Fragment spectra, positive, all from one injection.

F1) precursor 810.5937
tall: 184.0736. medium: 135.1186, 601.5265, 627.5353 [C41H71O4+ loss of C5H14NO4P], 747.4949, 752.5234 [C42H75NO8P+ loss of C4H10], 808.5828, 810.6036 [C46H85NO8P+ (precursor)]. short: 139.0771, 146.9846 [C4H4O4P+], 151.0704, 185.0744, 207.9980, 265.2497 [C18H33O+], 328.2268, 603.5260, 605.5531 [C39H73O4+], 606.5674, 624.5033, 628.5334, 652.5966, 667.6265 [C42H83O5+ loss of C4H2NO3P], 750.4957, 751.5146, 755.4844, 769.4733, 774.5727 [C46H81NO6P+ loss of 2 H2O], 807.5953.
Result: Tentative composition C46H85NO8P+. Class: Glycerophospholipids. RT = 690 s

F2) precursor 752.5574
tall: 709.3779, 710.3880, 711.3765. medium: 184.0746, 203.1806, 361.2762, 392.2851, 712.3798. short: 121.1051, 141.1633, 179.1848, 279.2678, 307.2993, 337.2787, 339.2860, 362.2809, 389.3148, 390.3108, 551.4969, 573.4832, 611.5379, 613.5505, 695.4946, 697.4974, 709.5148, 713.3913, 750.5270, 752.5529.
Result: Tentative composition C43H79NO7P+. Much of the strong signal is not assigned to this ion. RT = 700 s

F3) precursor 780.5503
tall: 184.0751. medium: 146.9802, 164.9950 [C4H6O5P+], 575.4949, 597.4826, 598.4821, 599.4962, 600.4973 [C38H66NO4+ loss of C6H13O4P], 721.4766 [C41H70O8P+ loss of C3H9N], 723.4691, 780.5493 [C44H79NO8P+ (precursor)]. short: 86.0992, 97.1057, 107.0918, 113.1350, 125.0070, 194.1161 [C11H16NO2+], 264.0912, 299.0708, 389.3049 [C25H41O3+], 446.3348 [C24H49NO4P+], 575.4518, 576.5220, 577.5157 [C37H69O4+], 639.5881, 640.5798, 722.4921, 724.4830 [C40H71NO8P+ loss of C4H8].
Result: Likely formula C44H78NO8P ([M+H]+, ion C44H79NO8P+). Class: Glycerophospholipids. RT = 703 s

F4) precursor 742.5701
tall: 184.0744. medium: 603.5332 [C39H71O4+ loss of C3H10NO3P], 683.5027 [C39H72O7P+ loss of C3H9N], 739.4929, 740.4860, 742.5656 [C42H81NO7P+ (precursor)]. short: 145.9966, 164.0093, 184.1081 [C6H19NO3P+], 195.0124, 207.0606, 239.2376 [C16H31O+], 309.1337, 325.1585, 337.2696, 431.3156, 537.5279, 538.5251, 599.5064, 601.5353, 602.6005, 603.5755, 604.5328, 684.4996 [C38H71NO7P+ loss of C4H10], 685.5121, 701.4335, 703.4800, 740.5319.
Result: Likely formula C42H80NO7P ([M+H]+, ion C42H81NO7P+). Class: Glycerophospholipids. RT = 703 s

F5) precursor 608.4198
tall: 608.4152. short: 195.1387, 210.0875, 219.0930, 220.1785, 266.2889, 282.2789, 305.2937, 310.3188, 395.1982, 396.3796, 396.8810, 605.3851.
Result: Tentative composition C36H60NNaO3P+. Another ion of the same compound would help confirm this. RT = 711 s

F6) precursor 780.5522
tall: 184.0741. medium: 146.9847 [C4H4O4P+], 337.2719 [C21H37O3+], 361.2650, 362.2789 [C19H41NO3P+], 597.4861, 721.4638, 722.4741 [C40H69NO8P+ loss of C4H10], 723.4927 [C41H72O8P+ loss of C3H7N], 780.5582 [C44H79NO8P+ (precursor)]. short: 93.0798, 131.0865 [C10H11+], 228.1769, 239.2396, 292.2951, 307.2953, 355.0567, 392.2751, 409.2577, 467.2529 [C25H40O6P+], 474.4165 [C27H56NO5+], 479.3486 [C25H52O6P+], 529.5020, 577.5269 [C34H74O4P+], 598.4933, 733.5327, 734.5021.
Result: Likely formula C44H78NO8P ([M+H]+, ion C44H79NO8P+). Class: Glycerophospholipids. RT = 713 s

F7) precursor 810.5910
tall: 184.0730. medium: 146.9831 [C4H4O4P+], 625.5187, 808.5753, 810.5955 [C46H85NO8P+ (precursor)]. short: 86.1049, 145.0874, 185.0759, 186.0754, 265.2482, 309.1675, 466.2386, 547.3397 [C28H52O8P+], 603.5444, 623.4904, 623.5294, 722.5198, 742.5795 [C42H81NO7P+ loss of C4H4O], 747.5003, 748.5175, 749.4982, 750.4874, 751.5271 [C43H76O8P+ loss of C3H9N], 752.5273 [C42H75NO8P+ loss of C4H10], 782.5593, 806.5498, 806.6099, 807.5610.
Result: A weak lead: PC 38:4, C46H84NO8P, [M+H]+. This scan alone may not settle the call. RT = 721 s

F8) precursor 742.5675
tall: 184.0740. medium: 146.9777, 239.2357 [C16H31O+], 537.5232 [C35H69O3+], 599.5056 [C39H67O4+ loss of C3H14NO3P], 603.5294, 605.4772, 683.4965 [C39H72O7P+ loss of C3H9N], 684.4943 [C38H71NO7P+ loss of C4H10], 703.4609, 740.4781, 742.5710 [C42H81NO7P+ (precursor)]. short: 95.0866 [C7H11+], 99.1349, 185.0764, 295.1019, 370.1786, 438.2903, 463.2158, 492.2184, 538.5185 [C34H68NO3+], 601.5105, 602.5189, 604.5417 [C35H75NO4P+ loss of C7H6O3], 629.3369, 685.5001, 691.2758, 701.4327.
Result: A weak lead: PC O-34:3, C42H80NO7P, [M+H]+. RT = 723 s

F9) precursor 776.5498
tall: 184.0740. medium: 125.0017, 164.0118, 182.0217, 267.0851, 389.3013 [C25H41O3+], 597.4872, 633.5243, 731.5037 [C43H72O7P+ loss of C2H7N], 774.5395, 776.5421. short: 96.0970, 111.1153 [C8H15+], 117.0969, 146.0017, 285.1119 [C17H17O4+], 308.3094, 361.2736 [C23H37O3+], 387.2800, 611.5281, 615.5946, 721.4731, 729.4688, 730.4816, 732.5099, 734.5721, 772.6117, 774.6219.
Result: Tentative composition C45H79NO7P+. Class: Glycerophospholipids. This scan alone may not settle the call. RT = 730 s

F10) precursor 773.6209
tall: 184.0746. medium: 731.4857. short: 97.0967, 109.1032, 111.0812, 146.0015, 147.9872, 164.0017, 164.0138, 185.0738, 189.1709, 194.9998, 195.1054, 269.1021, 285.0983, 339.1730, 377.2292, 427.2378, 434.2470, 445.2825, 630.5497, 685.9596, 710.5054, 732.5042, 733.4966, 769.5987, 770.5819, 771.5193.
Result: Likely formula C43H85N2O7P ([M+H]+, ion C43H86N2O7P+). This scan alone may not settle the call. RT = 730 s

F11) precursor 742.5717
tall: 184.0728. medium: 683.4952 [C39H72O7P+ loss of C3H9N], 684.5062, 739.4738. short: 109.1056, 120.9711, 146.9770, 164.0085, 169.2031, 185.0703, 187.1072, 195.1361 [C12H19O2+], 206.0567 [C7H13NO4P+], 223.1359, 239.2719, 313.2642, 373.2062, 401.2399, 537.5176, 538.5287, 577.5175, 601.5088, 603.5281, 605.5416, 682.4871, 703.4557, 740.4906, 742.5652 [C42H81NO7P+ (precursor)].
Result: Likely formula C42H80NO7P ([M+H]+, ion C42H81NO7P+). Class: Glycerophospholipids. RT = 734 s

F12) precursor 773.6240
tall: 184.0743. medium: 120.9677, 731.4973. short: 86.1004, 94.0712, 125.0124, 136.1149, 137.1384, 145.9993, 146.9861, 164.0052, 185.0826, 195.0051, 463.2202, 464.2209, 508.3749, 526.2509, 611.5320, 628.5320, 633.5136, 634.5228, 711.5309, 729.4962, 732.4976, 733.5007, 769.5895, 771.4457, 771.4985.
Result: A weak lead: PC O-36:2, C44H86NO7P, [M+H]+. The selected precursor is its M+1 isotope peak. RT = 736 s

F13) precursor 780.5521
tall: 184.0747. medium: 146.9876, 721.4721 [C41H70O8P+ loss of C3H9N], 723.5092, 780.5529 [C44H79NO8P+ (precursor)]. short: 115.1148, 157.1182, 164.9915, 185.0783, 290.1506, 305.2393, 358.0594, 361.2708 [C23H37O3+], 362.2723, 363.2025, 387.2893 [C25H39O3+], 388.2908, 389.3036 [C25H41O3+], 407.2523, 517.3326, 598.4880, 598.8391, 599.5107, 615.5836, 721.5221, 725.4828, 736.5687, 777.5427.
Result: Probably PC 36:5, C44H78NO8P, as [M+H]+. RT = 741 s

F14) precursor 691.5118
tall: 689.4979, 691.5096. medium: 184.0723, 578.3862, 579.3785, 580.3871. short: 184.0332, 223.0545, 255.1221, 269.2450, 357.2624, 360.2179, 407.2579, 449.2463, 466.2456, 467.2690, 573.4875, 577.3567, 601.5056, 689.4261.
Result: Tentative composition C39H72NaO8+. Another ion of the same compound would help confirm this. RT = 742 s

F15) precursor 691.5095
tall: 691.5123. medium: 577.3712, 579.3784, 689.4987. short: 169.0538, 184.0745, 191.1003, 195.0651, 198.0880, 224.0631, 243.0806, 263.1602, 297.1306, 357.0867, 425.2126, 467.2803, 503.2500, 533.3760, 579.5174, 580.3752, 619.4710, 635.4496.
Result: Tentative composition C39H72NaO8+. Another ion of the same compound would help confirm this. RT = 744 s

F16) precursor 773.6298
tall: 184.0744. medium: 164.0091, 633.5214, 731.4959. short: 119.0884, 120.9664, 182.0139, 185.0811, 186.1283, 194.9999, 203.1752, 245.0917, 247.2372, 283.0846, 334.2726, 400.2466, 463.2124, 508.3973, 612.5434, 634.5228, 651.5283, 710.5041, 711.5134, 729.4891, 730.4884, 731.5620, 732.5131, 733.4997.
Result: A weak lead: PC O-36:2, C44H86NO7P, [M+H]+. The selected precursor is its M+1 isotope peak. RT = 751 s

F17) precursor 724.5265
tall: 184.0754. medium: 164.0073, 185.0767, 203.1766, 213.1766, 269.2218, 279.2639, 337.2668, 339.2842, 361.2726 [C23H37O3+], 362.2745, 583.5072 [C39H67O3+ loss of C2H8NO4P], 681.4815 [C39H70O7P+ loss of C2H5N], 721.5990. short: 125.0865, 135.1179 [C10H15+], 139.1145, 176.1544, 186.0809, 187.1443, 191.1451, 197.1270, 261.2611, 327.1436, 361.3794 [C26H49+], 364.3005 [C26H38N+], 366.2672, 584.5137 [C35H71NO3P+ loss of C6H4O4].
Result: Tentative composition C41H75NO7P+. Class: Glycerophospholipids. RT = 760 s

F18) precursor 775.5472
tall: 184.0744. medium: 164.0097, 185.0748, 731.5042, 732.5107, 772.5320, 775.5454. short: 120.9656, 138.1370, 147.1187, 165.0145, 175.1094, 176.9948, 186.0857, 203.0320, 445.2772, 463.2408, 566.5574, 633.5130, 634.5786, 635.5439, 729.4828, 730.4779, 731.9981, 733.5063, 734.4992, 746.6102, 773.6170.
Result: Tentative composition C45H77NO7P+. Class: Glycerophospholipids. The selected precursor is its M+1 isotope peak. RT = 762 s

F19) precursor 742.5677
tall: 184.0758. medium: 146.9791, 537.5143, 603.5306 [C39H71O4+ loss of C3H10NO3P], 683.4977 [C39H72O7P+ loss of C3H9N], 703.4632, 742.5744 [C42H81NO7P+ (precursor)]. short: 99.1227, 137.1368, 147.1188, 173.1397, 195.1042, 258.0838, 259.2378, 279.2797, 283.2265 [C17H31O3+], 556.5010, 583.4885, 600.5031, 602.5242 [C35H73NO4P+ loss of C7H8O3], 632.5851, 670.6031, 673.6370, 684.5109, 685.5002, 739.5173, 740.2001, 740.5143.
Result: A weak lead: PC O-34:3, C42H80NO7P, [M+H]+. RT = 766 s

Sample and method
Organism: Homo sapiens
Mass spectrometer: maXis
Method: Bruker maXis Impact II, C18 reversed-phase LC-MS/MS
Clinical group: cystic fibrosis
Material: sputum
Extract: ethyl acetate and methanol
Project: Longitudinal CF Sputum Samples
MassIVE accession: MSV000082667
